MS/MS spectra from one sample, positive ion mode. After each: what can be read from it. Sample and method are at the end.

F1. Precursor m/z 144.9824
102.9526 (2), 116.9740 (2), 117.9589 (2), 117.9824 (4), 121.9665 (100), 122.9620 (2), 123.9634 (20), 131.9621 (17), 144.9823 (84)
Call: Likely inorganic or metal-containing ion. Confidence 0.80. tR 840 s.

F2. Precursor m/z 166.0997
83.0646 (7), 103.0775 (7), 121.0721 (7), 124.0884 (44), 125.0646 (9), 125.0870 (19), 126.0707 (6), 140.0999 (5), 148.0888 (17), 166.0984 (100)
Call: Mass differences fit H2O to 148.0888, C2H2O to 124.0884. Formula: undetermined. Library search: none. tR 841 s.

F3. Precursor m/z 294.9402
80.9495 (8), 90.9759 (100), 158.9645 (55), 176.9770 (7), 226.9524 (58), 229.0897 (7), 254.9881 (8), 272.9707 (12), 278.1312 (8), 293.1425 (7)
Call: Probably not a sample metabolite as such: salt cluster ion, C4O4F6Na3+. Confidence 0.97. tR 842 s.

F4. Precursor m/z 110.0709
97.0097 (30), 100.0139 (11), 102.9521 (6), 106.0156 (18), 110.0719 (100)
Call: Likely formula C5H7N3 ([M+H]+, ion C5H8N3+). tR 844 s.

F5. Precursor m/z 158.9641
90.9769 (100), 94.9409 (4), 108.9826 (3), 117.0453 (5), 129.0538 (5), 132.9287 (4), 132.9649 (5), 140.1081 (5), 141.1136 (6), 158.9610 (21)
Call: Probably not a sample metabolite as such: salt cluster ion, C2H2O4Na3+. A better scan would help confirm this. Confidence 0.95. tR 848 s.

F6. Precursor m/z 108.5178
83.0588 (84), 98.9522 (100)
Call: Likely inorganic or metal-containing ion. A better scan would help confirm this. Confidence 0.77. tR 851 s.

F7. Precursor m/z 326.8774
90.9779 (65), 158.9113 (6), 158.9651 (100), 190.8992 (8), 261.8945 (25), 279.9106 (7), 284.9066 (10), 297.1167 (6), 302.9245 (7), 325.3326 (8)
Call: Probably not a sample metabolite as such: salt cluster ion, C2H4O4Cl2F3Na3K+. A better scan would help confirm this. Confidence 0.93. tR 853 s.

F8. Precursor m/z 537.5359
281.2964 (18, C18H37N2+), 282.2800 (100, C18H36NO+), 283.2834 (17), 299.3075 (14, C18H39N2O+), 300.3146 (2), 537.5373 (48, C34H69N2O2+ (precursor))
Call: [M+H]+ of C34H68N2O2; a weak lead is N-[2-(hexadecanoylamino)ethyl]hexadecanamide, CCCCCCCCCCCCCCCC(=O)NCCNC(=O)CCCCCCCCCCCCCCC or something close to it. Likely class: Fatty Acyls. Confidence 0.68. tR 855 s.
Possible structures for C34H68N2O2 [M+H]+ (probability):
- N-[2-(hexadecanoylamino)ethyl]hexadecanamide, CCCCCCCCCCCCCCCC(=O)NCCNC(=O)CCCCCCCCCCCCCCC (68%)
- something else (32%)

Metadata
Organism: Citrus sinensis
Acquired on: maXis 4G
Preparation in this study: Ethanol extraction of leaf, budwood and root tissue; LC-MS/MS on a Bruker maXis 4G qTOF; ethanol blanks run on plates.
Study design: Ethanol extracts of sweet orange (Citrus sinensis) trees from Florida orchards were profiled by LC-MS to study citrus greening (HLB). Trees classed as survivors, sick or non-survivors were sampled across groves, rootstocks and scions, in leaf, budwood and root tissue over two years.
Health: Sick
Strain: Parson Brown scion
Disease rating: 4
Genotype: rootstock Sour Orange
Extract: ethanol
Setting: orchard grove
Material: Budwood
Data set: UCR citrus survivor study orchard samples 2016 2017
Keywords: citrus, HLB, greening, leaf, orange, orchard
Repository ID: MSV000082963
